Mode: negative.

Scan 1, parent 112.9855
68.995 (100, CF3- loss of CO2), 84.990 (4, CF3O- loss of CO)
C2F3O2-; most likely C2HF3O2 as [M-H]-. No structure assigned. Likely class: Carboxylic acids and derivatives. A better scan would help confirm this. Retention time: 605 s. CE 35.
Ranked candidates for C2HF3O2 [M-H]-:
Trifluoroacetic acid, O=C(O)C(F)(F)F: 45%
2,2-difluoro-2-hydroxyacetyl fluoride, O=C(F)C(O)(F)F: 15%
not listed: 40%

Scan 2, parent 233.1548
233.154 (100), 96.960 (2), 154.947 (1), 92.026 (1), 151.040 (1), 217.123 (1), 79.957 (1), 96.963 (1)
Tentative composition C15H21O2-. Retention time: 606 s. CE 35.

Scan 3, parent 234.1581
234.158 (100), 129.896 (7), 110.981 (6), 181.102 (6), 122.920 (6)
Tentative composition C15H21O2-. The selected precursor is its M+1 isotope peak. Retention time: 608 s. CE 35.

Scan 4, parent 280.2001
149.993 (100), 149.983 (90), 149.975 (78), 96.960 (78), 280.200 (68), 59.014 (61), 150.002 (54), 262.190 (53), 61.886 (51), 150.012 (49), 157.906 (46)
The ion is C17H27O3-. The selected precursor is its M+1 isotope peak. Retention time: 608 s. CE 35.

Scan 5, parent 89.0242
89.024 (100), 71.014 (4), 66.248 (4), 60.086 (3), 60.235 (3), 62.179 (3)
C3H5O3-; most likely C3H6O3 as [M-H]-. No structure assigned. Retention time: 609 s. CE 35.

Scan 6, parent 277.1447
134.037 (100, C8H6O2-•), 127.112 (67, C8H15O-), 121.029 (42, C7H5O2-), 277.144 (22, precursor), 81.953 (15), 233.154 (11, C15H21O2- loss of CO2), 205.159 (11, C14H21O- loss of C2O3), 79.957 (9), 147.009 (9), 113.097 (9, C7H13O-)
C16H21O4-; most likely C16H22O4 as [M-H]-. No structure assigned. Likely class: Benzene and substituted derivatives. Retention time: 609 s. CE 35.
Ranked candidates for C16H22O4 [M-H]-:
MEHP, CCCCC(CC)COC(=O)c1ccccc1C(=O)O: 30%
Octyl hydrogen phthalate, CCCCCCCCOC(=O)c1ccccc1C(=O)O: 11%
not listed: 59%

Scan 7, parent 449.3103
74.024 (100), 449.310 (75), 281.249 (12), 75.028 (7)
[M-H]- of C26H43NO5; probably Glycoursodeoxycholic acid, CC(CCC(=O)NCC(=O)O)C1CCC2C3C(O)CC4CC(O)CCC4(C)C3CCC12C or a near isomer. Likely class: Steroids and steroid derivatives. The selected precursor is its M+1 isotope peak. Retention time: 610 s. CE 35.

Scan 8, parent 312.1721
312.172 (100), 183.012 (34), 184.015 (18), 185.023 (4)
C17H27O3S-; most likely C17H28O3S as [M-H]-. No structure assigned. Likely class: Benzene and substituted derivatives. The selected precursor is its M+1 isotope peak. Retention time: 611 s. CE 35.

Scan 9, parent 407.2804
407.280 (100, precursor), 339.200 (5), 343.264 (5, C23H35O2- loss of CH2O2 + H2O), 289.217 (3, C19H29O2-), 78.959 (2), 363.291 (2, C23H39O3- loss of CO2), 69.034 (2, C4H5O-), 345.280 (2, C23H37O2- loss of CH2O3), 325.254 (1, C23H33O- loss of CH6O4), 95.050 (1, C6H7O-), 251.201 (1, C16H27O2-), 61.988 (1), 341.249 (1, C23H33O2- loss of CH6O3), 353.249 (1, C24H33O2- loss of 3 H2O)
The ion is C24H39O5-. Likely class: Steroids and steroid derivatives. Retention time: 611 s. CE 35.

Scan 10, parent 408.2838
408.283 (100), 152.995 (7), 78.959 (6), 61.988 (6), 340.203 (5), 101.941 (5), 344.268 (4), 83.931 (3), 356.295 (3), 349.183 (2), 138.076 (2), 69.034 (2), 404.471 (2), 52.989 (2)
The ion is C24H39O5-. The selected precursor is its M+1 isotope peak. Retention time: 611 s. CE 35.

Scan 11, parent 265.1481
96.960 (100, HO4S-), 265.148 (48, precursor)
[M-H]- of C12H26O4S; probably Dodecyl sulfate, CCCCCCCCCCCCOS(=O)(=O)O or a near isomer. Likely class: Organic sulfuric acids and derivatives. Retention time: 614 s. CE 35.
Ranked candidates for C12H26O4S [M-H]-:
Dodecyl sulfate, CCCCCCCCCCCCOS(=O)(=O)O: 71%
not listed: 29%

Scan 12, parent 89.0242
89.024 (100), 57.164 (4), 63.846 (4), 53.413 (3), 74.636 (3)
The ion is C3H5O3-. A better scan would help confirm this. Retention time: 614 s. CE 35.

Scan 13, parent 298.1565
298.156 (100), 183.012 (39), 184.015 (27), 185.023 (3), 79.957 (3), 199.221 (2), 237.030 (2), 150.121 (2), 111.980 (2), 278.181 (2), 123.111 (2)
C16H25O3S-; most likely C16H26O3S as [M-H]-. No structure assigned. Likely class: Benzene and substituted derivatives. The selected precursor is its M+1 isotope peak. Retention time: 615 s. CE 35.

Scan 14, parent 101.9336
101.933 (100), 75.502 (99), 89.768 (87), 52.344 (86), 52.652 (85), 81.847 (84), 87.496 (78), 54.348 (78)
Likely inorganic or metal-containing ion. A better scan would help confirm this. Retention time: 617 s. CE 35.

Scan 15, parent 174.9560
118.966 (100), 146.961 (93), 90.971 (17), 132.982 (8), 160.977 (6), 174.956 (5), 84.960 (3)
Likely calcium adduct ion: CaC3H3O6-. Retention time: 620 s. CE 35.

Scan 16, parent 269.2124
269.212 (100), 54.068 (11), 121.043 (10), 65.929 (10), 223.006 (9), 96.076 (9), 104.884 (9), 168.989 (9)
Tentative composition C16H29O3-. A better scan would help confirm this. Retention time: 622 s. CE 35.

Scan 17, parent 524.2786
152.995 (100, C3H6O5P-), 78.959 (34, O3P-), 437.267 (20), 327.233 (11, C22H31O2-), 283.243 (5, C21H31-)
C27H43NO7P-; most likely C27H44NO7P as [M-H]-. No structure assigned. Likely class: Glycerophospholipids. The spectrum may be mixed. Retention time: 622 s. CE 35.

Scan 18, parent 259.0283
179.071 (100, C10H11O3- from *Oc1ccc(C(=O)OCCC)cc1), 92.026 (24, C6H4O-•), 137.024 (14, C7H5O3-), 136.016 (12, C7H4O3-•), 93.034 (12, C6H5O-), 259.028 (10, precursor)
Likely propyl 4-hydroxybenzoate sulfate, CCCOC(=O)c1ccc(OS(=O)(=O)O)cc1 (C10H12O6S, [M-H]-). Likely class: Benzene and substituted derivatives. Retention time: 623 s. CE 35.
Ranked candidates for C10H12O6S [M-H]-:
propyl 4-hydroxybenzoate sulfate, CCCOC(=O)c1ccc(OS(=O)(=O)O)cc1: 76%
not listed: 24%

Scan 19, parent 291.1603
141.128 (100, C9H17O-), 121.029 (43, C7H5O2-), 291.161 (40, precursor), 139.113 (28, C9H15O-), 79.957 (25), 134.037 (25, C8H6O2-•), 247.170 (16, C16H23O2- loss of CO2), 147.008 (10), 219.176 (10, C15H23O- loss of C2O3), 102.002 (9), 207.065 (9, C11H11O4- loss of C6H12), 276.703 (9), 204.774 (8), 187.868 (8)
[M-H]- of C17H24O4; a weak lead is 2-nonoxycarbonylbenzoic acid, CCCCCCCCCOC(=O)c1ccccc1C(=O)O or something close to it. Likely class: Benzene and substituted derivatives. Retention time: 624 s. CE 35.
Ranked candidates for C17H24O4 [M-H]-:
2-nonoxycarbonylbenzoic acid, CCCCCCCCCOC(=O)c1ccccc1C(=O)O: 27%
monoisononyl phthalate, CC(C)CCCCCCOC(=O)c1ccccc1C(=O)O: 20%
not listed: 53%

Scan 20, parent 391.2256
255.233 (100, C16H31O2-), 152.995 (20, C3H6O5P-), 78.959 (13, O3P-), 391.224 (9, precursor)
[M-H]- of C19H37O6P; a weak lead is CPA(16:0/0:0), CCCCCCCCCCCCCCCC(=O)OCC1COP(=O)(O)O1 or something close to it. Likely class: Glycerophospholipids. Retention time: 624 s. CE 35.
Ranked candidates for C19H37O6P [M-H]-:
CPA(16:0/0:0), CCCCCCCCCCCCCCCC(=O)OCC1COP(=O)(O)O1: 63%
not listed: 37%

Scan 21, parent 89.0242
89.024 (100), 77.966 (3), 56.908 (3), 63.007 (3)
Tentative composition C3H5O3-. A better scan would help confirm this. Retention time: 625 s. CE 35.

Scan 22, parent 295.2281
295.228 (100, precursor), 277.217 (42, C18H29O2- loss of H2O), 171.102 (27, C9H15O3-), 195.139 (16, C12H19O2-), 59.014 (4, C2H3O2-), 113.097 (2, C7H13O-), 96.960 (1), 98.955 (1), 278.220 (1)
A weak lead: FA 18:2;O, C18H32O3, [M-H]-. Retention time: 625 s. CE 35.

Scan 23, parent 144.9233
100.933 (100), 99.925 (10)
Likely inorganic or metal-containing ion. Retention time: 626 s. CE 35.

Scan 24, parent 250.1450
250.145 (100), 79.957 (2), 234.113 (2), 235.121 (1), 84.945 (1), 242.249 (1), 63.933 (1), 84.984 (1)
Tentative composition C14H20NO3-. A better scan would help confirm this. Retention time: 627 s. CE 35.

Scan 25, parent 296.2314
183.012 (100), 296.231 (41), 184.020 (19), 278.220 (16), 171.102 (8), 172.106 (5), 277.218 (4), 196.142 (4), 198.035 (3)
Tentative composition C18H31O3-. The selected precursor is its M+1 isotope peak. Retention time: 627 s. CE 35.

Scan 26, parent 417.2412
281.248 (100, C18H33O2-), 152.995 (24, C3H6O5P-), 417.240 (9, precursor)
[M-H]- of C21H39O6P; a weak lead is CPA(18:1(9Z)/0:0), CCCCCCCCC=CCCCCCCCC(=O)OCC1COP(=O)(O)O1 or something close to it. Likely class: Glycerophospholipids. Retention time: 627 s. CE 35.
Ranked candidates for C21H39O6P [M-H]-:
CPA(18:1(9Z)/0:0), CCCCCCCCC=CCCCCCCCC(=O)OCC1COP(=O)(O)O1: 66%
not listed: 34%

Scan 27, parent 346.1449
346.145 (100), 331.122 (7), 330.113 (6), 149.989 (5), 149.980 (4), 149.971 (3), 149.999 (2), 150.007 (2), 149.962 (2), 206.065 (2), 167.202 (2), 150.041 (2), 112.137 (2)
Tentative composition C22H20NO3-. Retention time: 628 s. CE 35.

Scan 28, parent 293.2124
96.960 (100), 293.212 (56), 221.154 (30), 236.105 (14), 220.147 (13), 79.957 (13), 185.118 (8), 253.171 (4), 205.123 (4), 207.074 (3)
The ion is C18H29O3-. A better scan would help confirm this. Retention time: 629 s. CE 35.

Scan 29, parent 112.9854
68.995 (100, CF3- loss of CO2), 84.990 (4), 112.985 (4, precursor)
Tentative composition C2F3O2-. Retention time: 632 s. CE 35.
Ranked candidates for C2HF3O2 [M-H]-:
Trifluoroacetic acid, O=C(O)C(F)(F)F: 49%
not listed: 51%

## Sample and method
Species: Homo sapiens
Acquired on: Thermo Fusion Tribrid Orbitrap
Run details: treatment: none (non-IBD control); clinical group: non-IBD control; material: colon biopsy; factor: Control; chromatography: Reversed phase; ACQUITY UPLC CSH C18 (100 x 1 mm, 1.7 um); sample source: Biopsy
Study: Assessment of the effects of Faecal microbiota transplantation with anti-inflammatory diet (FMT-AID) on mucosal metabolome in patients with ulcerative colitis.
